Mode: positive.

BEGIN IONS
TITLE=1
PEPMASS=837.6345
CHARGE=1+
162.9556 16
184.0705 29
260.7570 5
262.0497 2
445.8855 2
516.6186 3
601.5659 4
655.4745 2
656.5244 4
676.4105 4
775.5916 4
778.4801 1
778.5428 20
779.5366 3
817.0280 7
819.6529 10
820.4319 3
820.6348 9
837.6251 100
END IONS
Ion formula probably C44H90N2O10P+. Retention 603 s.

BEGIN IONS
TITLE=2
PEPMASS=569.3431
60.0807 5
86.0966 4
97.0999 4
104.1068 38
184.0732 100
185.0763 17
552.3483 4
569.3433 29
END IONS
Probably LPC 22:6, C30H50NO7P, as [M+H]+. What was isolated is the M+1 isotope of that ion. Confidence 0.79. Retention 612 s.

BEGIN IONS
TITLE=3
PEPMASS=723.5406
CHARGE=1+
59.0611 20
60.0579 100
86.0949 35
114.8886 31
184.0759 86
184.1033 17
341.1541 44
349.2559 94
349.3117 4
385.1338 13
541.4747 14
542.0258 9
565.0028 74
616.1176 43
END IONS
Ion formula probably C39H77N2NaO6P+. A better scan would help confirm this. Retention 624 s.

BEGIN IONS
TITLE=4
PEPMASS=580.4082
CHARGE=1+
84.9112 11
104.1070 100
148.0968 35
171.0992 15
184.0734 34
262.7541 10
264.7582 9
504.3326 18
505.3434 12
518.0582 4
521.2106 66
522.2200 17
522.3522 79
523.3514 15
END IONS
Low-mass fragments fit 148.0968 C6H14NO3+, 104.1070 C5H14NO+. Often a marker: 104.1070 (choline); isomers are possible. No confident formula. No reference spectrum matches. Retention 631 s.

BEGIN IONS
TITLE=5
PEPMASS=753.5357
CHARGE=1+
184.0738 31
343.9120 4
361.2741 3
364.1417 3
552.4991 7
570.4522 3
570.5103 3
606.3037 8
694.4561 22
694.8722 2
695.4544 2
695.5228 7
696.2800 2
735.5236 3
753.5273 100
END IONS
Formula candidates: C38H78N2O10P+ (score 0.12, explains 74%). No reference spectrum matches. Retention 635 s.

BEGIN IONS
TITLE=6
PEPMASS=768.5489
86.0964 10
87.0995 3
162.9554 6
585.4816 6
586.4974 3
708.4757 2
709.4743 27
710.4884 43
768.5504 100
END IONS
[M+Na]+ of C41H80NO8P; a weak lead is CCCCCCCCCCCCCCCC(=O)OCC(COP(=O)([O-])OCC[N+](C)(C)C)OC(=O)CCCCCCCC1CC1CCCCCC or something close to it. Confidence 0.51. Retention 636 s.
Peak assignments: 86.0964 C5H12N+; 709.4743 C38H71NaO8P+ (loss of C3H9N); 768.5504 C41H80NNaO8P+ (precursor)

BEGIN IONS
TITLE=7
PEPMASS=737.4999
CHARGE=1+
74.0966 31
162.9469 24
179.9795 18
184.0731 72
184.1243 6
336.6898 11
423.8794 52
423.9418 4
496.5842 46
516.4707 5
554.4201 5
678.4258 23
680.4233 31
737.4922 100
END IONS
Losses from the precursor: C3H9N to 678.4258. Low-mass fragments fit 74.0966 C4H12N+. No confident formula. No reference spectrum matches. Retention 638 s.

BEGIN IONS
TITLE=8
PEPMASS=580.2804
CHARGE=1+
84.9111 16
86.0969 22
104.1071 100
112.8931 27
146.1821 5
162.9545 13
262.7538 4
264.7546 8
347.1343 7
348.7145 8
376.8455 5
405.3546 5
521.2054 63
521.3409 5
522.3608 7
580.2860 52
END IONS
Losses from the precursor: C3H9N to 521.2054. Low-mass fragments fit 104.1071 C5H14NO+, 86.0969 C5H12N+. Often a marker: 104.1071 (choline), 86.0969 (leucine or isoleucine immonium); isomers are possible. No confident formula. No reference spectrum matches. Retention 643 s.

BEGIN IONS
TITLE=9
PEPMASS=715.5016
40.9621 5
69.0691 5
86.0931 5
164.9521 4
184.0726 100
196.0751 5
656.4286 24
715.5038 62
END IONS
Ion C38H72N2O8P+, likely [M+NH4]+ of C38H68NO8P; structure open. Class: Glycerophospholipids. Confidence 0.81. Retention 644 s.
Peak assignments: 69.0691 C5H9+; 196.0751 C13H10NO+; 656.4286 C35H63NO8P+ (loss of C3H9N); 715.5038 C38H72N2O8P+ (precursor)

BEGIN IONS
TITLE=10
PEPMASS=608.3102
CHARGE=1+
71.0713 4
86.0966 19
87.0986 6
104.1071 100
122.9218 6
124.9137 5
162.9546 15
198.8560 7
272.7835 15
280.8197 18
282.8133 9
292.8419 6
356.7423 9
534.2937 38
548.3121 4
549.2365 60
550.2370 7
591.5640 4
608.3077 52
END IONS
Tentatively the lipid LPC 22:5 (C30H52NO7P, [M+K]+). Confidence 0.59. Retention 656 s.
Peak assignments: 86.0966 C5H12N+; 104.1071 C5H14NO+; 162.9546 C2H5KO4P+; 549.2365 C27H43KO7P+ (loss of C3H9N); 608.3077 C30H52KNO7P+ (precursor)

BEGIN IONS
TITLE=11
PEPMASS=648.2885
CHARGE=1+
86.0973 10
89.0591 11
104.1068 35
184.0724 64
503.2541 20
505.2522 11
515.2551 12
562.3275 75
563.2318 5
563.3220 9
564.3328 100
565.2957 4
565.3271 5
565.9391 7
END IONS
Low-mass fragments fit 104.1068 C5H14NO+, 89.0591 C4H9O2+, 86.0973 C5H12N+. Often a marker: 104.1068 (choline); isomers are possible. No confident formula. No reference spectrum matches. Retention 673 s.

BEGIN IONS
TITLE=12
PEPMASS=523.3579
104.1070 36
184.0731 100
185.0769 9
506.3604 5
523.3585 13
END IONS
Ion formula C26H53NO7P+; adduct and structure open. What was isolated is the M+1 isotope of that ion. Confidence 0.95. Retention 674 s.

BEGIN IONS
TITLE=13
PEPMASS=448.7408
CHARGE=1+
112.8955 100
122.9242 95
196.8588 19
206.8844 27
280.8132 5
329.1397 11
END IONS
Reads as inorganic or metal-containing ion. Confidence 0.80. Retention 704 s.

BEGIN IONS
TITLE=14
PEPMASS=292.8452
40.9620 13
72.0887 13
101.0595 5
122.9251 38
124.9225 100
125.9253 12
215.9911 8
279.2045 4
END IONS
Reads as inorganic or metal-containing ion. Confidence 0.80. Retention 708 s.

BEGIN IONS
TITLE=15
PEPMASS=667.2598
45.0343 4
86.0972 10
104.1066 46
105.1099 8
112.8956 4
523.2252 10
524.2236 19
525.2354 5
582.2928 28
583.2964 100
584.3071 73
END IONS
Low-mass fragments fit 104.1066 C5H14NO+, 86.0972 C5H12N+. Often a marker: 104.1066 (choline); isomers are possible. No confident formula. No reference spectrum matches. Retention 711 s.

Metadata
Organism or sample type: Homo sapiens
Acquired on: 6545 Q-TOF LC/MS
Dose: 10 uL injection
Project: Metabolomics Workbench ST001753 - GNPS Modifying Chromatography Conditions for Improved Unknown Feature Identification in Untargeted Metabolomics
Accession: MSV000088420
